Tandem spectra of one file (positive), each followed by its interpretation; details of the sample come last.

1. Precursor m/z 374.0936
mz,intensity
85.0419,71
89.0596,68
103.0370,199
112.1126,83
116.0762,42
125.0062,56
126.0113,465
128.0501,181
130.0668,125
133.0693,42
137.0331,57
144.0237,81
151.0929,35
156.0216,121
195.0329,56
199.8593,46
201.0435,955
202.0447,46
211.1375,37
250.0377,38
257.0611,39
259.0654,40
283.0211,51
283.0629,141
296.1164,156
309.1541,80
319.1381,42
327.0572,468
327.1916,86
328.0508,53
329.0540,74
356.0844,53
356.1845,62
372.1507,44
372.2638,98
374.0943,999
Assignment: By mass alone: 128.0501 C9H6N+, 112.1126 C7H14N+, 89.0596 C4H9O2+. No confident formula. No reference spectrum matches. tR 154 s.

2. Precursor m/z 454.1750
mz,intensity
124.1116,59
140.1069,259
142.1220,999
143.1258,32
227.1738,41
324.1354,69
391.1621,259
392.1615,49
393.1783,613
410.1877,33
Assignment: C19H28N5O6S+; most likely C19H27N5O6S as [M+H]+. No structure assigned. This scan alone may not settle the call. Estimated probability 0.75. tR 154 s.
Peaks: 124.1116 C8H14N+ | 140.1069 C8H14NO+ | 142.1220 C8H16NO+ | 393.1783 C18H25N4O6+ loss of CH3NS

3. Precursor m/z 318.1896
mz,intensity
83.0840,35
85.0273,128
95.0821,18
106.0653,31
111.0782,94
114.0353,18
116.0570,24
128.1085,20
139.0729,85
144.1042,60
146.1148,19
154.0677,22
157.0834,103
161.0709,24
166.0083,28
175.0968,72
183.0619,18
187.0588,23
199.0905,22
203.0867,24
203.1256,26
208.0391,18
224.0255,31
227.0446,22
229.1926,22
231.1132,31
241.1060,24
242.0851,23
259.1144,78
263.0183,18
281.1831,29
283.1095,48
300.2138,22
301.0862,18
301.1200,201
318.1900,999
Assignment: Best ion formula, uncertain: C15H28NO6+. This scan alone may not settle the call. tR 157 s.

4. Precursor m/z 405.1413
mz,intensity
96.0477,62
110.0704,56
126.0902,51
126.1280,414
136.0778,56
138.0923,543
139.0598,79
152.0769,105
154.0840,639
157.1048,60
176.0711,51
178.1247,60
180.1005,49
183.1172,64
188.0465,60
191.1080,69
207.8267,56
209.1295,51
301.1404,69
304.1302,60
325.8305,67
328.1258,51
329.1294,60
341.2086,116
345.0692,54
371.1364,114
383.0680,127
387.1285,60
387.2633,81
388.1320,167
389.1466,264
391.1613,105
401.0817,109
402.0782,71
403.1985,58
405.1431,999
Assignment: Candidate ion formulas, none certain: C16H18FN8O4+ (59% of fragment height). If right, neutral C16H17FN8O4, [M+H]+. Under C16H18FN8O4+: peaks explained: 188.0465 C6H7FN3O3+, 126.0902 C7H12NO+, 110.0704 C5H8N3+. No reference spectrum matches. tR 158 s.

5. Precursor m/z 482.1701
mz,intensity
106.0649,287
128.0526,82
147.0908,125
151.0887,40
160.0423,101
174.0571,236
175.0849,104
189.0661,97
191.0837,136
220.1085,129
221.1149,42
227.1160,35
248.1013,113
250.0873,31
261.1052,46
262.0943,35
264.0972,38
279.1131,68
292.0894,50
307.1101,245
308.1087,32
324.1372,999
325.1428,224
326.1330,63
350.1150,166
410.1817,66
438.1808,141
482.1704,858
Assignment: C20H28N5O7S+; most likely C20H27N5O7S as [M+H]+. No structure assigned. Estimated probability 0.78. tR 159 s.
Peaks: 106.0649 C7H8N+ | 128.0526 C6H10NS+ | 147.0908 C9H11N2+ | 160.0423 C6H10NO2S+ | 174.0571 C7H12NO2S+ | 175.0849 C8H9N5+• | 189.0661 C10H9N2O2+ | 191.0837 C7H15N2O2S+ | 220.1085 C11H14N3O2+ | 248.1013 C12H14N3O3+ | 261.1052 C14H17N2OS+ | 307.1101 C15H19N2O3S+ | 324.1372 C15H22N3O3S+ | 438.1808 C19H28N5O5S+ loss of CO2 | 482.1704 precursor

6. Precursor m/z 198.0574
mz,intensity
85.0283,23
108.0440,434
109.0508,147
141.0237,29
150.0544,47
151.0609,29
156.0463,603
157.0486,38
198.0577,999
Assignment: Best ion formula, uncertain: C9H12NO2S+. This scan alone may not settle the call. tR 160 s.

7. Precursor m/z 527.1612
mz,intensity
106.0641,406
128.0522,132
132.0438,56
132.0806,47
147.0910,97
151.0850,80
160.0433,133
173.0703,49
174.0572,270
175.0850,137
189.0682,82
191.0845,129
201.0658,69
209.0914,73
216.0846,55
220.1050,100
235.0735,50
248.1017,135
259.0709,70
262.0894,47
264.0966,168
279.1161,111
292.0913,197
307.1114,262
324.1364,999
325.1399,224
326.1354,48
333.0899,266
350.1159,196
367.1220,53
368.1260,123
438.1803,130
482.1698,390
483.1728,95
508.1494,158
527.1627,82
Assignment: By mass alone: 147.0910 C9H11N2+, 106.0641 C7H8N+. No confident formula. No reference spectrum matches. tR 161 s.

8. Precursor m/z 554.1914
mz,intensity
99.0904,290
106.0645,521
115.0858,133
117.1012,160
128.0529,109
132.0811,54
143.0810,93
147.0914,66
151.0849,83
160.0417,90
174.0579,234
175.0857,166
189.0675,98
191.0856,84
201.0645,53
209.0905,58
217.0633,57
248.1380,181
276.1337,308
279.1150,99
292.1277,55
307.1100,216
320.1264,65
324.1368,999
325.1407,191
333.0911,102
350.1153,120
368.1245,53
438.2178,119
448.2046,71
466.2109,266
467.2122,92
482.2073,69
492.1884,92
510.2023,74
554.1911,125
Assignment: C23H32N5O9S+; most likely C23H31N5O9S as [M+H]+. No structure assigned. Class: Carboxylic acids and derivatives. Estimated probability 0.81. tR 164 s.
Possible structures for C23H31N5O9S [M+H]+ (probability): CCN(CCNC(=O)NC(C(=O)NC(C(=O)O)C1NC(C(=O)O)C(C)(C)S1)c1ccccc1)C(=O)C(=O)O, p=28% | not listed, p=72%
Peaks: 106.0645 C7H8N+ | 115.0858 C5H11N2O+ | 117.1012 C5H13N2O+ | 128.0529 C6H10NS+ | 132.0811 C9H10N+ | 143.0810 C6H11N2O2+ | 147.0914 C9H11N2+ | 160.0417 C6H10NO2S+ | 174.0579 C7H12NO2S+ | 175.0857 C10H11N2O+ | 248.1380 C13H18N3O2+ | 276.1337 C14H18N3O3+ | 292.1277 C14H18N3O4+ | 307.1100 C15H19N2O3S+ | 324.1368 C15H22N3O3S+ | 350.1153 C16H20N3O4S+ | 438.2178 C20H32N5O4S+ | 466.2109 C21H32N5O5S+ loss of C2O4 | 482.2073 C21H32N5O6S+ loss of C2O3 | 492.1884 C22H30N5O6S+ loss of CH2O3 | 510.2023 C22H32N5O7S+ loss of CO2 | 554.1911 precursor

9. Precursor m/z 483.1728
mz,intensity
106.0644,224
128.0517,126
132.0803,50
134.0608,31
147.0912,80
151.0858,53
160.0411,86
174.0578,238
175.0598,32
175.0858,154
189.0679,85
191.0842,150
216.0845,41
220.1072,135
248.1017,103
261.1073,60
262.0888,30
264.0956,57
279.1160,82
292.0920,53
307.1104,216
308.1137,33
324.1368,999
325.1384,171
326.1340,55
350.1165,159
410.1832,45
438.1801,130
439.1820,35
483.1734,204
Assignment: By mass alone: 147.0912 C9H11N2+, 106.0644 C7H8N+. No confident formula. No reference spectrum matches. tR 165 s.

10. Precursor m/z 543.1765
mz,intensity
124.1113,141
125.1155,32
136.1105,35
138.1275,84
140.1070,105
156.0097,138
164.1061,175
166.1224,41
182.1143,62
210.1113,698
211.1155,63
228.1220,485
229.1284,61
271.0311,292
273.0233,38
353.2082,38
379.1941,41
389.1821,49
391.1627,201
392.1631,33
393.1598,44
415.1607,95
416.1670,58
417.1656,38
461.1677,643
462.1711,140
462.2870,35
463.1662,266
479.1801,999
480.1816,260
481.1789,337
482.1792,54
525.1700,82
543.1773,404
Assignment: By mass alone: 140.1070 C8H14NO+, 138.1275 C9H16N+, 124.1113 C8H14N+. No confident formula. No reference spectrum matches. tR 166 s.

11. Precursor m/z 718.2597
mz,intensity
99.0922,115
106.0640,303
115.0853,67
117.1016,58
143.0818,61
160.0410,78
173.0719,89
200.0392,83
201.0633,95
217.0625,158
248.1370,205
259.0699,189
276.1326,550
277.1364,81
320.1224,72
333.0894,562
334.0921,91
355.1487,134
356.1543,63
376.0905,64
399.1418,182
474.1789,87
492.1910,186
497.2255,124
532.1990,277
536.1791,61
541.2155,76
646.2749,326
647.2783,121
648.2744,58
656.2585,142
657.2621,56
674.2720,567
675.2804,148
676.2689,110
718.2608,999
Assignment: Precursor loses CO2 to 674.2720. By mass alone: 117.1016 C5H13N2O+, 115.0853 C5H11N2O+, 99.0922 C5H11N2+. Candidate ion formulas, none certain: C37H40N3O12+ (88% of fragment height); C29H44N5O14S+ (92% of fragment height). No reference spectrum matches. tR 167 s.

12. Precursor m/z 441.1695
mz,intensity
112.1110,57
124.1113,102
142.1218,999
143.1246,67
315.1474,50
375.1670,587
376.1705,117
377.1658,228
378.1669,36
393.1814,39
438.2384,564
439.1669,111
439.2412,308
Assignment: By mass alone: 124.1113 C8H14N+, 112.1110 C7H14N+. No confident formula. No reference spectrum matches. tR 167 s.

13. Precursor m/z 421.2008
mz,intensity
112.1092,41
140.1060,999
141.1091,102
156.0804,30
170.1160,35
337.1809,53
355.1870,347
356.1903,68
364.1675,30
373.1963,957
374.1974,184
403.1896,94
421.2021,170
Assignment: C18H33N2O7S+; most likely C18H32N2O7S as [M+H]+. No structure assigned. Estimated probability 0.89. tR 168 s.
Possible structures for C18H32N2O7S [M+H]+ (probability): CSC1OC(C(NC(=O)C2CC(CC(C)=O)CN2C)C(C)O)C(O)C(O)C1O (in silico), p=9% | CCC1OC12CC(C(=O)NC(C(C)O)C1OC(SC)C(O)C(O)C1O)N(C)C2 (in silico), p=3% | not listed, p=88%
Peaks: 140.1060 C8H14NO+ | 373.1963 C17H29N2O7+ loss of CH4S | 403.1896 C18H31N2O6S+ loss of H2O | 421.2021 precursor

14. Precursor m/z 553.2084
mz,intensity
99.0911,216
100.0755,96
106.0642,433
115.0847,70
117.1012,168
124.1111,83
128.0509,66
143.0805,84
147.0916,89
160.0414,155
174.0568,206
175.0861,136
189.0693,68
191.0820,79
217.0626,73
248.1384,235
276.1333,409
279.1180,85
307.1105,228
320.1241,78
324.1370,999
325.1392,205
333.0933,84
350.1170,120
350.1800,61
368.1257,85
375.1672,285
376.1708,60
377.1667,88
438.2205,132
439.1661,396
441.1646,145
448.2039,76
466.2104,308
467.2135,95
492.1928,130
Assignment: By mass alone: 147.0916 C9H11N2+, 143.0805 C6H11N2O2+, 124.1111 C8H14N+, 117.1012 C5H13N2O+, 106.0642 C7H8N+, 99.0911 C5H11N2+. No confident formula. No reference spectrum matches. tR 168 s.

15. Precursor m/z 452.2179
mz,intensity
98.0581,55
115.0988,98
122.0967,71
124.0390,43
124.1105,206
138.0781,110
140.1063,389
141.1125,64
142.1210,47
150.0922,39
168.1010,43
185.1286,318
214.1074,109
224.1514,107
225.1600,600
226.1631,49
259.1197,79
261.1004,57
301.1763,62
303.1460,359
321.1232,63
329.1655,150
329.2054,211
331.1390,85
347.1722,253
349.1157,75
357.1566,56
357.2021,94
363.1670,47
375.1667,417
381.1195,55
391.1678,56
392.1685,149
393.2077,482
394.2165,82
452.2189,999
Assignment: By mass alone: 122.0967 C8H12N+. No confident formula. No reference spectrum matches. tR 169 s.

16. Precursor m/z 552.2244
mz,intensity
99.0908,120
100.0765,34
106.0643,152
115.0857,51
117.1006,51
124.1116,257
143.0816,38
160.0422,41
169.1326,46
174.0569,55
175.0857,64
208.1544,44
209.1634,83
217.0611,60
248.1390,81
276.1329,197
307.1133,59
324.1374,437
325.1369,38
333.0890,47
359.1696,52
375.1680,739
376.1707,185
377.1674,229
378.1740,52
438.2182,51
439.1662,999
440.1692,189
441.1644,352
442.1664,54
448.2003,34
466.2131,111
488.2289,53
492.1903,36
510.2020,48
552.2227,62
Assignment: By mass alone: 124.1116 C8H14N+, 115.0857 C5H11N2O+, 106.0643 C7H8N+, 99.0908 C5H11N2+. No confident formula. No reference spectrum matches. tR 170 s.

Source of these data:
Source: Homo sapiens
Instrument: maXis
Study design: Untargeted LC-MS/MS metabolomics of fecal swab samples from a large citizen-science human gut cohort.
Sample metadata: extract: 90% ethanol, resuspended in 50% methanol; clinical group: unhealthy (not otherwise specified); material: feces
Title: AmericanGut3K dataset
MassIVE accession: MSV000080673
